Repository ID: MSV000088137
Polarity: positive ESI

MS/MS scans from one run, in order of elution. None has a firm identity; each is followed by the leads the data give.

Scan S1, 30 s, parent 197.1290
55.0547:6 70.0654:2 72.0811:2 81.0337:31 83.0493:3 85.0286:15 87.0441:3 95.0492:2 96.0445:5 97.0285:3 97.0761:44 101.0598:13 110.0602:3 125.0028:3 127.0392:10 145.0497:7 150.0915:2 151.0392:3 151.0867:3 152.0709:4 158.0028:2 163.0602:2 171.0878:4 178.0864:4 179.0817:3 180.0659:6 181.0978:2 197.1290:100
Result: Low-mass fragments fit 152.0709 C8H10NO2+, 151.0867 C8H11N2O+, 150.0915 C9H12NO+, 110.0602 C6H8NO+, 101.0598 C5H9O2+, 97.0761 C5H9N2+, 97.0285 C5H5O2+, 96.0445 C5H6NO+, 95.0492 C6H7O+, 87.0441 C4H7O2+, 85.0286 C4H5O2+, 83.0493 C5H7O+, 81.0337 C5H5O+, 72.0811 C4H10N+, 70.0654 C4H8N+, 55.0547 C4H7+. Tentative formulas, best first: C10H17N2O2+, score 0.28.

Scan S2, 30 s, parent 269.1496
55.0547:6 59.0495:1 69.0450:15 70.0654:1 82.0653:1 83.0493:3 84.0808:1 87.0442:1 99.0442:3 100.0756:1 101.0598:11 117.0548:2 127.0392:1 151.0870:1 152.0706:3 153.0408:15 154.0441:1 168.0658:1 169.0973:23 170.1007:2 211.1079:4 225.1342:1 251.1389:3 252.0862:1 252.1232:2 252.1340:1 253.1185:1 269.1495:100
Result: Tentative composition C13H21N2O4+. This ion alone may not settle the call.
Annotated peaks: 269.1495 precursor; 253.1185 C12H17N2O4+ (loss of CH4); 252.1232 C13H18NO4+ (loss of NH3); 251.1389 C13H19N2O3+ (loss of H2O); 211.1079 C10H15N2O3+ (loss of C3H6O); 169.0973 C8H13N2O2+ (loss of C5H8O2); 168.0658 C8H10NO3+ (loss of C5H11NO); 152.0706 C8H10NO2+ (loss of C5H11NO2); 127.0392 C6H7O3+ (loss of C7H14N2O); 117.0548 C5H9O3+ (loss of C8H12N2O); 101.0598 C5H9O2+ (loss of C8H12N2O2); 100.0756 C5H10NO+ (loss of C8H11NO3); 99.0442 C5H7O2+ (loss of C8H14N2O2); 87.0442 C4H7O2+ (loss of C9H14N2O2); 84.0808 C5H10N+ (loss of C8H11NO4); 83.0493 C5H7O+ (loss of C8H14N2O3); 82.0653 C5H8N+ (loss of C8H13NO4); 70.0654 C4H8N+ (loss of C9H13NO4); 69.0450 C3H5N2+; 59.0495 C3H7O+; 55.0547 C4H7+

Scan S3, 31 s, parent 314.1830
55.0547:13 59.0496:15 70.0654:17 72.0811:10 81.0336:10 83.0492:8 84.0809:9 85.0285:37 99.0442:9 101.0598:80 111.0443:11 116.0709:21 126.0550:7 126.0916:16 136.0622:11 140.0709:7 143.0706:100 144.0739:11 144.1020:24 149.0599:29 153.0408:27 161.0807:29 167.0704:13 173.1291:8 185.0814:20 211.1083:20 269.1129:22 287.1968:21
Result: Low-mass fragments fit 173.1291 C8H17N2O2+, 144.1020 C7H14NO2+, 140.0709 C7H10NO2+, 136.0622 C5H6N5+, 126.0916 C7H12NO+, 126.0550 C6H8NO2+, 116.0709 C5H10NO2+, 111.0443 C6H7O2+, 101.0598 C5H9O2+, 99.0442 C5H7O2+, 85.0285 C4H5O2+, 84.0809 C5H10N+, 83.0492 C5H7O+, 81.0336 C5H5O+, 72.0811 C4H10N+, 70.0654 C4H8N+, 59.0496 C3H7O+, 55.0547 C4H7+. Tentative formulas, best first: C13H24N5O4+, score 0.14.

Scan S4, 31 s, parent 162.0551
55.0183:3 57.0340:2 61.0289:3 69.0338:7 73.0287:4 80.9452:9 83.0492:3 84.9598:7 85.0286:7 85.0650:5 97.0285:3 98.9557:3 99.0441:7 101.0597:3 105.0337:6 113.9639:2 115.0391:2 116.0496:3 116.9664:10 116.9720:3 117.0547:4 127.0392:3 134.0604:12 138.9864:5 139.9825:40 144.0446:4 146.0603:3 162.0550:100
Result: Likely formula C9H7NO2 ([M+H]+, ion C9H8NO2+).

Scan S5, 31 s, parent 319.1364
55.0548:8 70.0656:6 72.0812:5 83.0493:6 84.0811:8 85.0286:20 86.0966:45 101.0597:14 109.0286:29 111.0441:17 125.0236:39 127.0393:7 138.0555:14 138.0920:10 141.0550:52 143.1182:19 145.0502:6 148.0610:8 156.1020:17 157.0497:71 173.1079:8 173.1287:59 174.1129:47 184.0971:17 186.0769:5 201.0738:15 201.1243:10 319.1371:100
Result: Low-mass fragments fit 174.1129 C8H16NO3+, 173.1287 C8H17N2O2+, 156.1020 C8H14NO2+, 148.0610 C5H10NO4+, 143.1182 C7H15N2O+, 141.0550 C7H9O3+, 138.0920 C8H12NO+, 138.0555 C7H8NO2+, 127.0393 C6H7O3+, 125.0236 C6H5O3+, 111.0441 C6H7O2+, 109.0286 C6H5O2+, 101.0597 C5H9O2+, 86.0966 C5H12N+, 85.0286 C4H5O2+, 84.0811 C5H10N+, 83.0493 C5H7O+, 72.0812 C4H10N+, 70.0656 C4H8N+, 55.0548 C4H7+.

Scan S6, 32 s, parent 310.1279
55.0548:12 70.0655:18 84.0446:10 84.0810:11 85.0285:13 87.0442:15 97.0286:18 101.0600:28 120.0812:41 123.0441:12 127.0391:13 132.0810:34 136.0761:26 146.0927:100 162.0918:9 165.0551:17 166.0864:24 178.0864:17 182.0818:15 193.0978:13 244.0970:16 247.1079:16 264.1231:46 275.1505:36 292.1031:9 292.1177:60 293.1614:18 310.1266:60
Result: Mass differences fit H2O to 292.1177, CH2O2 to 264.1231, C5H8O4 to 178.0864. Low-mass fragments fit 146.0927 C5H12N3O2+, 136.0761 C8H10NO+, 132.0810 C9H10N+, 127.0391 C6H7O3+, 123.0441 C7H7O2+, 120.0812 C8H10N+, 101.0600 C5H9O2+, 97.0286 C5H5O2+, 87.0442 C4H7O2+, 85.0285 C4H5O2+, 84.0810 C5H10N+, 84.0446 C4H6NO+, 70.0655 C4H8N+, 55.0548 C4H7+. Tentative formulas, best first: C10H21ClN5O4+, score 0.13.

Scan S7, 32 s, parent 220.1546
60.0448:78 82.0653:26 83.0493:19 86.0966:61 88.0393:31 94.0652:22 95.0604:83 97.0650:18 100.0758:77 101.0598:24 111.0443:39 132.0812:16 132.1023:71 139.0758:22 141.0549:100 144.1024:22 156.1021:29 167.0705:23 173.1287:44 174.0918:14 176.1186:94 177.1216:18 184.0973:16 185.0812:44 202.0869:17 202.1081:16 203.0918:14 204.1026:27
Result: Likely formula C10H21NO4 ([M+H]+, ion C10H22NO4+).
Annotated peaks: 156.1021 C8H14NO2+ (loss of C2H8O2); 144.1024 C7H14NO2+ (loss of C3H8O2); 139.0758 C8H11O2+ (loss of C2H11NO2); 132.1023 C6H14NO2+ (loss of C4H8O2); 132.0812 C9H10N+ (loss of CH12O4); 111.0443 C6H7O2+ (loss of C4H15NO2); 101.0598 C5H9O2+ (loss of C5H13NO2); 100.0758 C5H10NO+ (loss of C5H12O3); 94.0652 C6H8N+ (loss of C4H14O4); 88.0393 C3H6NO2+ (loss of C7H16O2); 86.0966 C5H12N+ (loss of C5H10O4); 83.0493 C5H7O+ (loss of C5H15NO3); 82.0653 C5H8N+ (loss of C5H14O4); 60.0448 C2H6NO+ (loss of C8H16O3)

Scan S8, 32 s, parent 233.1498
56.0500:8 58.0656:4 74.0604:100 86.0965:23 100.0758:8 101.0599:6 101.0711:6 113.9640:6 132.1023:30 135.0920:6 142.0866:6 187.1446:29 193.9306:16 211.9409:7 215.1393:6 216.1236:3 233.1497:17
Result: Likely formula C10H20N2O4 ([M+H]+, ion C10H21N2O4+). Class: Carboxylic acids and derivatives.
Ranked candidates for C10H20N2O4 [M+H]+: 0.30 Threonylleucine, CC(C)CC(NC(=O)C(N)C(C)O)C(=O)O; 0.10 Thr-Ile, CCC(C)C(NC(=O)C(N)C(C)O)C(=O)O; 0.60 not listed
Annotated peaks: 233.1497 precursor; 215.1393 C10H19N2O3+ (loss of H2O); 187.1446 C9H19N2O2+ (loss of CH2O2); 142.0866 C7H12NO2+ (loss of C3H9NO2); 135.0920 C8H11N2+ (loss of C2H10O4); 132.1023 C6H14NO2+ (loss of C4H7NO2); 101.0711 C4H9N2O+ (loss of C6H12O3); 101.0599 C5H9O2+ (loss of C5H12N2O2); 100.0758 C5H10NO+ (loss of C5H11NO3); 86.0965 C5H12N+ (loss of C5H9NO4); 74.0604 C3H8NO+ (loss of C7H13NO3); 58.0656 C3H8N+ (loss of C7H13NO4); 56.0500 C3H6N+ (loss of C7H15NO4)

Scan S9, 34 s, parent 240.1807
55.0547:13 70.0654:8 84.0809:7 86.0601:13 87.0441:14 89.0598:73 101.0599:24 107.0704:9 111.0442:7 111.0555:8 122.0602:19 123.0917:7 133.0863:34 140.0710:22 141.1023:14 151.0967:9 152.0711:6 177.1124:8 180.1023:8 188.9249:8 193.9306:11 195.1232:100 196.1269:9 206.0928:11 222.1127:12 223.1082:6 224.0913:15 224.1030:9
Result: Tentative composition C10H26NO5+.
Ranked candidates for C10H22O5 [M+NH4]+: 0.11 3,6,9,12-Tetraoxatetradecan-1-ol, CCOCCOCCOCCOCCO; 0.89 not listed
Annotated peaks: 195.1232 C8H19O5+ (loss of C2H7N); 177.1124 C8H17O4+ (loss of C2H9NO); 151.0967 C6H15O4+ (loss of C4H11NO); 111.0442 C6H7O2+ (loss of C4H19NO3); 107.0704 C4H11O3+ (loss of C6H15NO2); 101.0599 C5H9O2+ (loss of C5H17NO3); 89.0598 C4H9O2+ (loss of C6H17NO3); 87.0441 C4H7O2+ (loss of C6H19NO3); 55.0547 C4H7+ (loss of C6H19NO5)

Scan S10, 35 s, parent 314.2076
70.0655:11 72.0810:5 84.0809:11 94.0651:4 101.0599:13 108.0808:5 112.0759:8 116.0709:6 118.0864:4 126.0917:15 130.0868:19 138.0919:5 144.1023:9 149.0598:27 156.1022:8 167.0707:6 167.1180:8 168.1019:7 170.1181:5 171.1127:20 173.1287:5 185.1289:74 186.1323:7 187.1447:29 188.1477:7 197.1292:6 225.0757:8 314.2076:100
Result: Likely formula C15H27N3O4 ([M+H]+, ion C15H28N3O4+).
Annotated peaks: 314.2076 precursor; 197.1292 C10H17N2O2+ (loss of C5H11NO2); 187.1447 C9H19N2O2+ (loss of C6H9NO2); 185.1289 C9H17N2O2+ (loss of C6H11NO2); 173.1287 C8H17N2O2+ (loss of C7H11NO2); 171.1127 C8H15N2O2+ (loss of C7H13NO2); 170.1181 C9H16NO2+ (loss of C6H12N2O2); 168.1019 C9H14NO2+ (loss of C6H14N2O2); 167.1180 C9H15N2O+ (loss of C6H13NO3); 167.0707 C9H11O3+ (loss of C6H17N3O); 156.1022 C8H14NO2+ (loss of C7H14N2O2); 149.0598 C9H9O2+ (loss of C6H19N3O2); 144.1023 C7H14NO2+ (loss of C8H14N2O2); 138.0919 C8H12NO+ (loss of C7H16N2O3); 130.0868 C6H12NO2+ (loss of C9H16N2O2); 126.0917 C7H12NO+ (loss of C8H16N2O3); 118.0864 C5H12NO2+ (loss of C10H16N2O2); 116.0709 C5H10NO2+ (loss of C10H18N2O2); 112.0759 C6H10NO+; 108.0808 C7H10N+; 101.0599 C5H9O2+; 94.0651 C6H8N+; 84.0809 C5H10N+; 72.0810 C4H10N+; 70.0655 C4H8N+

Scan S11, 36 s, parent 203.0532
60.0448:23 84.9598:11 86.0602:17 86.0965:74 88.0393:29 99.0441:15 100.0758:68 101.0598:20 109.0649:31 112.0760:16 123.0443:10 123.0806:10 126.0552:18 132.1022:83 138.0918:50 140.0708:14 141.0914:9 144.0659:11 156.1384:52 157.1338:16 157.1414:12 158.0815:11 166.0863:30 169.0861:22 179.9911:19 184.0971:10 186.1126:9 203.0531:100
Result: Low-mass fragments fit 126.0552 C6H8NO2+, 101.0598 C5H9O2+, 99.0441 C5H7O2+, 60.0448 C2H6NO+.

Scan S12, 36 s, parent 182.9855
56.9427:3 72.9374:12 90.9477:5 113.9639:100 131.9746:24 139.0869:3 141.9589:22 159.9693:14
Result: Reads as inorganic or metal-containing ion.

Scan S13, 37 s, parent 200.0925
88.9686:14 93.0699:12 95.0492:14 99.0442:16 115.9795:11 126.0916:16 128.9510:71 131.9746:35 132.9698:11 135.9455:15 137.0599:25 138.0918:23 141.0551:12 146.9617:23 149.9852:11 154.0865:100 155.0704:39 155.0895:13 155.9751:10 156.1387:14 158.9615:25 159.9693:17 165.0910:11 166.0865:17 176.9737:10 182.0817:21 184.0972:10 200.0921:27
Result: Composition C9H14NO4+; not identified further. This scan alone may not settle the call.

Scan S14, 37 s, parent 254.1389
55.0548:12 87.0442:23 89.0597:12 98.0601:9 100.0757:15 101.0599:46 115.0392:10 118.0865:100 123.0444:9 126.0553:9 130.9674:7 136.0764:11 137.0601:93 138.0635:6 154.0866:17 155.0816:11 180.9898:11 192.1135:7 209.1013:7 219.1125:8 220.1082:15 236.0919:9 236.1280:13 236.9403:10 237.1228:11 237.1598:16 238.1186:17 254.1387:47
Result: Likely formula C13H19NO4 ([M+H]+, ion C13H20NO4+).
Annotated peaks: 254.1387 precursor; 236.1280 C13H18NO3+ (loss of H2O); 154.0866 C8H12NO2+ (loss of C5H8O2); 137.0601 C8H9O2+ (loss of C5H11NO2); 136.0764 C8H10NO+ (loss of C5H10O3); 126.0553 C6H8NO2+ (loss of C7H12O2); 123.0444 C7H7O2+ (loss of C6H13NO2); 118.0865 C5H12NO2+ (loss of C8H8O2); 115.0392 C5H7O3+ (loss of C8H13NO); 101.0599 C5H9O2+ (loss of C8H11NO2); 100.0757 C5H10NO+ (loss of C8H10O3); 98.0601 C5H8NO+ (loss of C8H12O3); 89.0597 C4H9O2+ (loss of C9H11NO2); 87.0442 C4H7O2+ (loss of C9H13NO2); 55.0548 C4H7+ (loss of C9H13NO4)

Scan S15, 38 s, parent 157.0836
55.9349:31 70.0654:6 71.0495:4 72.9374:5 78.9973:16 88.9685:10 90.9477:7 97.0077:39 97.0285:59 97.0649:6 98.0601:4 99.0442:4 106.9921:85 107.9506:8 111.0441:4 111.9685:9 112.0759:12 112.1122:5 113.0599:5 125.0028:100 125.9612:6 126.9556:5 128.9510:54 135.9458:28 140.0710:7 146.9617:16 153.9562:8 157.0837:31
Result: Tentative composition C6H14NaO3+. This scan alone may not settle the call. Some main peaks are unassigned, so the spectrum may be mixed.

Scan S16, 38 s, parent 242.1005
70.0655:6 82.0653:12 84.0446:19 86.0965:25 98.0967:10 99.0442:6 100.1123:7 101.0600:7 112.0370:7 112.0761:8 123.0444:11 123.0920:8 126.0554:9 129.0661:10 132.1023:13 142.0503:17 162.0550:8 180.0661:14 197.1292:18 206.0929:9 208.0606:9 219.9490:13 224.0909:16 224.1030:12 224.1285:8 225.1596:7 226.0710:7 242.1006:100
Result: Tentatively pantothenic acid, CC(C)(CO)C(O)C(=O)NCCC(=O)O (C9H17NO5, [M+Na]+). This scan alone may not settle the call.
Ranked candidates for C9H17NO5 [M+Na]+: 0.53 pantothenic acid, CC(C)(CO)C(O)C(=O)NCCC(=O)O; 0.47 not listed
Annotated peaks: 242.1006 precursor; 142.0503 C6H8NO3+ (loss of C3H9NaO2); 132.1023 C6H14NO2+ (loss of C3H3NaO3); 126.0554 C6H8NO2+ (loss of C3H9NaO3); 123.0444 C7H7O2+ (loss of C2H10NNaO3); 112.0761 C6H10NO+ (loss of C3H7NaO4); 112.0370 C3H7NNaO2+ (loss of C6H10O3); 101.0600 C5H9O2+ (loss of C4H8NNaO3); 100.1123 C6H14N+ (loss of C3H3NaO5); 99.0442 C5H7O2+ (loss of C4H10NNaO3); 98.0967 C6H12N+ (loss of C3H5NaO5); 86.0965 C5H12N+ (loss of C4H5NaO5); 84.0446 C4H6NO+ (loss of C5H11NaO4); 82.0653 C5H8N+ (loss of C4H9NaO5); 70.0655 C4H8N+ (loss of C5H9NaO5)

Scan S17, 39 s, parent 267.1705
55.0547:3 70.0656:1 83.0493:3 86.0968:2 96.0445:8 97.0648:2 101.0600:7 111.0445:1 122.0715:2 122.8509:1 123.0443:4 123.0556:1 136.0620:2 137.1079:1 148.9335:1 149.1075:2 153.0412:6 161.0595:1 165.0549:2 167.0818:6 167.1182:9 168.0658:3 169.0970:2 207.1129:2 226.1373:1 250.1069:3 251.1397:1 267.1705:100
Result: Likely formula C14H22N2O3 ([M+H]+, ion C14H23N2O3+).
Ranked candidates for C14H22N2O3 [M+H]+: 0.33 Bucolome, CCCCC1C(=O)NC(=O)N(C2CCCCC2)C1=O; 0.67 not listed
Annotated peaks: 267.1705 precursor; 251.1397 C13H19N2O3+ (loss of CH4); 207.1129 C11H15N2O2+ (loss of C3H8O); 169.0970 C8H13N2O2+ (loss of C6H10O); 168.0658 C8H10NO3+ (loss of C6H13N); 167.1182 C9H15N2O+ (loss of C5H8O2); 167.0818 C8H11N2O2+ (loss of C6H12O); 165.0549 C9H9O3+ (loss of C5H14N2); 149.1075 C9H13N2+ (loss of C5H10O3); 137.1079 C8H13N2+ (loss of C6H10O3); 123.0556 C6H7N2O+ (loss of C8H16O2); 123.0443 C7H7O2+ (loss of C7H16N2O); 111.0445 C6H7O2+ (loss of C8H16N2O); 101.0600 C5H9O2+ (loss of C9H14N2O); 97.0648 C6H9O+ (loss of C8H14N2O2); 96.0445 C5H6NO+ (loss of C9H17NO2); 86.0968 C5H12N+ (loss of C9H11NO3); 83.0493 C5H7O+ (loss of C9H16N2O2); 70.0656 C4H8N+ (loss of C10H15NO3); 55.0547 C4H7+

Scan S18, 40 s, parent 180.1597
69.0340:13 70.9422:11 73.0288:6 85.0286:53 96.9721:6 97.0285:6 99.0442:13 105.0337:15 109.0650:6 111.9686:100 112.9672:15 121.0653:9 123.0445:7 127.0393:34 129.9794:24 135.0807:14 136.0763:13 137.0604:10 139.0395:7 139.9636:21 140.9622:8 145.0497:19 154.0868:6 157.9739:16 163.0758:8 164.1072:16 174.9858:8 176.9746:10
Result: Reads as inorganic or metal-containing ion. This scan alone may not settle the call.

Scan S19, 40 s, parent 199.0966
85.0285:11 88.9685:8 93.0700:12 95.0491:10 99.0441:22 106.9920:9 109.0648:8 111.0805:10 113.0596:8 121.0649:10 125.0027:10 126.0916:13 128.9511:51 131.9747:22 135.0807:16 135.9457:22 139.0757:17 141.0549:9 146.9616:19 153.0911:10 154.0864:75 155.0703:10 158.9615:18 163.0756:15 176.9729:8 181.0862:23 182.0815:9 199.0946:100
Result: Mass differences fit H2O to 181.0862, 2 H2O to 163.0756, C2H4O2 to 139.0757, CH2O2 + H2O to 135.0807. Low-mass fragments fit 155.0703 C8H11O3+, 154.0864 C8H12NO2+, 141.0549 C7H9O3+, 139.0757 C8H11O2+, 135.0807 C9H11O+, 126.0916 C7H12NO+, 121.0649 C8H9O+, 113.0596 C6H9O2+, 111.0805 C7H11O+, 109.0648 C7H9O+, 99.0441 C5H7O2+, 95.0491 C6H7O+, 93.0700 C7H9+, 85.0285 C4H5O2+.
